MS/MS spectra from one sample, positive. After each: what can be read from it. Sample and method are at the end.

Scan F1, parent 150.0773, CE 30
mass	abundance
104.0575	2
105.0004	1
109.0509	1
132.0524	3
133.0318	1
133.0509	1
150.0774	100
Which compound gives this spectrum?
Best ion formula, uncertain: C6H8N5+.

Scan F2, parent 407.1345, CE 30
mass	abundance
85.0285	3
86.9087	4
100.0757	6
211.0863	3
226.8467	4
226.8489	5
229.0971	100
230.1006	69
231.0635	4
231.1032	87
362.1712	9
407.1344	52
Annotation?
Mass differences fit C6H8O6 to 231.1032. Small ions: 100.0757 C5H10NO+.

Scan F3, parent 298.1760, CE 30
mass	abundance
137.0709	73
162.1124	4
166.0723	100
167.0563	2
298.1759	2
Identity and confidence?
Small ions: 137.0709 C7H9N2O+.

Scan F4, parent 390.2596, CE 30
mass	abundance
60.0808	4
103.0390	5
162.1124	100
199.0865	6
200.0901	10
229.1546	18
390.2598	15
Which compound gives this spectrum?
Candidate ion formulas, none certain: C18H36N3O6+, score 0.76. The first would be C18H35N3O6 as [M+H]+. Assuming C18H36N3O6+: main product ions: 229.1546 C11H21N2O3+, 199.0865 C12H11N2O+, 162.1124 C7H16NO3+, 103.0390 C4H7O3+.

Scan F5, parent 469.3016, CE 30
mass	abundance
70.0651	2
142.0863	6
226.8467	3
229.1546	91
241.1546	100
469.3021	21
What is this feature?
Small ions: 142.0863 C7H12NO2+. Candidate ion formulas, none certain: C23H41N4O6+, score 0.41.

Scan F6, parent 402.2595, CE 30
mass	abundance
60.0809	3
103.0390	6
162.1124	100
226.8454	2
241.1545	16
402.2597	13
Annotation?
Candidate ion formulas, none certain: C19H36N3O6+, score 0.78. The first would be C19H35N3O6 as [M+H]+. Assuming C19H36N3O6+: fragments: 241.1545 C12H21N2O3+, 162.1124 C7H16NO3+, 103.0390 C4H7O3+.

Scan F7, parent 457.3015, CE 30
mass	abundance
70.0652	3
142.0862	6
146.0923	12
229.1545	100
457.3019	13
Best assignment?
The ion at 229.1545 would be the monomer if this is a proton-bound dimer. Candidate ion formulas, none certain: C22H41N4O6+, score 0.73. The first would be C22H40N4O6 as [M+H]+. Assuming C22H41N4O6+: assigned ions: 229.1545 C11H21N2O3+, 146.0923 C5H12N3O2+, 142.0862 C7H12NO2+.

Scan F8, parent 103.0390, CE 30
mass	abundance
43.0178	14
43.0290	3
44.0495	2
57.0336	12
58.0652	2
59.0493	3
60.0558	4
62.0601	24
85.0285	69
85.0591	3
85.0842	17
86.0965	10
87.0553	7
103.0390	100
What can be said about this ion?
Mass differences fit H2O to 85.0285, CH2O2 to 57.0336, C2H4O2 to 43.0178. Small ions: 85.0285 C4H5O2+, 57.0336 C3H5O+, 43.0178 C2H3O+.

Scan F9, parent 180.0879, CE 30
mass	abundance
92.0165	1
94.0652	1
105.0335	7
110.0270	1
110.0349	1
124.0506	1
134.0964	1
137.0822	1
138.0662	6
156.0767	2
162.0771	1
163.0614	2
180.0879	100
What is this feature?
Likely formula C7H9N5O ([M+H]+, ion C7H10N5O+).

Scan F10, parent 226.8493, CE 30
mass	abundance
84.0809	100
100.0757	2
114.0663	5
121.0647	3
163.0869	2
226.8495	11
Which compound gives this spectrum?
Unknown.

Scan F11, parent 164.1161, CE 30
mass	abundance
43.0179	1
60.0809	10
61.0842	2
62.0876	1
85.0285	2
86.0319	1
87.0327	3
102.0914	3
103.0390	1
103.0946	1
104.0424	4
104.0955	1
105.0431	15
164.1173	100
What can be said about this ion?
Mass differences fit C3H9N to 105.0431. Small ions: 102.0914 C5H12NO+, 60.0809 C3H10N+.

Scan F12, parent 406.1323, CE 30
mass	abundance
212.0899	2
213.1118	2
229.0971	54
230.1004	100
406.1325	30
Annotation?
Best ion formula, uncertain: C19H21N2O8+. The selected precursor is its M+1 isotope peak.

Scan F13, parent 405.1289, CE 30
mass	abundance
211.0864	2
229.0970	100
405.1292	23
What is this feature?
Best ion formula, uncertain: C19H21N2O8+. This scan alone may not settle the call. (p = 0.80).
Assigned peaks: 229.0970: C13H13N2O2+; 405.1292: C19H21N2O8+ (precursor)

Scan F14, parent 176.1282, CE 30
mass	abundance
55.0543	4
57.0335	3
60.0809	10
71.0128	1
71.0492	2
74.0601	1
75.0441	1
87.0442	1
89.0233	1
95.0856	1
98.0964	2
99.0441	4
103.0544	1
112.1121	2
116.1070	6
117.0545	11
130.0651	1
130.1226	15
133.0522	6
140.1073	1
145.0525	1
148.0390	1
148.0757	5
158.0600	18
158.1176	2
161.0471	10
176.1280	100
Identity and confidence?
Likely formula C8H17NO3 ([M+H]+, ion C8H18NO3+). (p = 0.75).
Assigned peaks: 55.0543: C4H7+; 57.0335: C3H5O+; 60.0809: C3H10N+; 71.0128: C3H3O2+; 71.0492: C4H7O+; 74.0601: C3H8NO+; 75.0441: C3H7O2+; 87.0442: C4H7O2+ (loss of C4H11NO); 89.0233: C3H5O3+ (loss of C5H13N); 95.0856: C7H11+ (loss of CH7NO3); 98.0964: C6H12N+ (loss of C2H6O3); 99.0441: C5H7O2+ (loss of C3H11NO); 112.1121: C7H14N+ (loss of CH2O2 + H2O); 116.1070: C6H14NO+ (loss of C2H4O2); 117.0545: C5H9O3+ (loss of C3H9N); 130.1226: C7H16NO+ (loss of CH2O2); 140.1073: C8H14NO+ (loss of 2 H2O); 158.1176: C8H16NO2+ (loss of H2O); 176.1280: C8H18NO3+ (precursor)

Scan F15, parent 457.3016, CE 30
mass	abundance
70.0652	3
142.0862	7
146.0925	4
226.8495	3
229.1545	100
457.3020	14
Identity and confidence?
The ion at 229.1545 would be the monomer if this is a proton-bound dimer. Candidate ion formulas, none certain: C22H41N4O6+, score 0.68. The first would be C22H40N4O6 as [M+H]+. Assuming C22H41N4O6+: peaks explained: 229.1545 C11H21N2O3+, 146.0925 C5H12N3O2+, 142.0862 C7H12NO2+.

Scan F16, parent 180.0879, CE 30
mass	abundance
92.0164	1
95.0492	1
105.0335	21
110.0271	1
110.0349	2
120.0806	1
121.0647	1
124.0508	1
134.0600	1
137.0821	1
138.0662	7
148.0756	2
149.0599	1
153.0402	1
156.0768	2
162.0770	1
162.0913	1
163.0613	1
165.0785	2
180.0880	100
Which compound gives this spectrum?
Likely formula C7H9N5O ([M+H]+, ion C7H10N5O+).

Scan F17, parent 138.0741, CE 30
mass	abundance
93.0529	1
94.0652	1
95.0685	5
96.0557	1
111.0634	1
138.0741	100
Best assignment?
Ion formula C7H9N2O+; adduct and structure open. The selected precursor is its M+1 isotope peak.

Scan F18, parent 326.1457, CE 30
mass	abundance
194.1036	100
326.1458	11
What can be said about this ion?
Likely formula C13H19N5O5 ([M+H]+, ion C13H20N5O5+). (p = 0.83).
Assigned peaks: 194.1036: C8H12N5O+; 326.1458: C13H20N5O5+ (precursor)
Chance of each structure: 8% OCCCNc1ncnc2c1ncn2C1OC(CO)C(O)C1O as [M+H]+; 5% CN(C)c1nc2c(c(=O)[nH]1)n(C)c[n+]2C1OC(CO)C(O)C1O as [M]+; 87% none of these

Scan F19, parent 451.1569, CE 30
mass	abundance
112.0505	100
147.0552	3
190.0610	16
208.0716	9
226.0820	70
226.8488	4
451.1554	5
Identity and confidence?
The ion at 226.0820 would be the monomer if this is a proton-bound dimer. Candidate ion formulas, none certain: C18H23N6O8+, score 0.56. The first would be C18H22N6O8 as [M+H]+. Assuming C18H23N6O8+: assigned ions: 226.0820 C9H12N3O4+, 208.0716 C9H10N3O3+, 190.0610 C9H8N3O2+, 112.0505 C4H6N3O+.
